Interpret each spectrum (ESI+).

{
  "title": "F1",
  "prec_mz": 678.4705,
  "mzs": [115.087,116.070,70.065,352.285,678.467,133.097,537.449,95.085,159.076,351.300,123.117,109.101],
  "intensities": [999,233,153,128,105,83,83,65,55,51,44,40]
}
Best ion formula, uncertain: C35H69NO9P+. A better scan would help confirm this. Much of the strong signal is not assigned to this ion. tR 17.0 min.

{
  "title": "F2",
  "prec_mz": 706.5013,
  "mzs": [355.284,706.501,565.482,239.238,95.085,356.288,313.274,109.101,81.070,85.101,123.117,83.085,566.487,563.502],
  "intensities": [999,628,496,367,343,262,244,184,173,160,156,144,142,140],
  "annotation": ["C21H39O4+","C37H73NO9P+ precursor","C35H65O5+","C16H31O+","C7H11+","","C19H37O3+","C8H13+","C6H9+","C6H13+","C9H15+","C6H11+","","C36H67O4+"]
}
Best ion formula, uncertain: C37H73NO9P+. Likely class: Glycerophospholipids. Confidence 0.74. tR 18.0 min.

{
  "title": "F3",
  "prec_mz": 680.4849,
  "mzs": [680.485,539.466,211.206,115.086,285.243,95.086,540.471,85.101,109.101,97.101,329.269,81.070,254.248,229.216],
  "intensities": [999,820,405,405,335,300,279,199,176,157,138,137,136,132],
  "annotation": ["C35H71NO9P+ precursor","C33H63O5+","C14H27O+","","C17H33O3+","C7H11+","","C6H13+","C8H13+","C7H13+","C19H37O4+","C6H9+","C16H32NO+","C14H29O2+"]
}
Tentatively the lipid PE 30:0;O (C35H70NO9P, [M+H]+). Confidence 0.93. tR 18.2 min.

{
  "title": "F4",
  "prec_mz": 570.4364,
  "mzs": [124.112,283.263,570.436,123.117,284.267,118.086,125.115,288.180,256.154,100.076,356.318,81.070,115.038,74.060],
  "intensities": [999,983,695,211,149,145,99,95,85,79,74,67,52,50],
  "annotation": ["C8H14N+","C18H35O2+","C32H60NO7+ precursor","C9H15+","","C5H12NO2+","","C14H26NO5+","C13H22NO4+","C5H10NO+","","C6H9+","C5H7O3+","C3H8NO+"]
}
Best ion formula, uncertain: C32H60NO7+. Confidence 0.85. tR 19.5 min.

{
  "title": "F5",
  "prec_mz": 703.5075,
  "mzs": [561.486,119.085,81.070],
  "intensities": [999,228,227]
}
Best ion formula, uncertain: C38H73NO8P+. What was isolated is the M+1 isotope of that ion. Confidence 0.51. tR 19.8 min.

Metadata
Source: Burkholderia
Acquired on: impact
Run details: medium: LB; extract: ethyl acetate; strain: Burkholderia cenocepacia J2315; time: 24 h
Project: Burkholderia trimethoprim LB
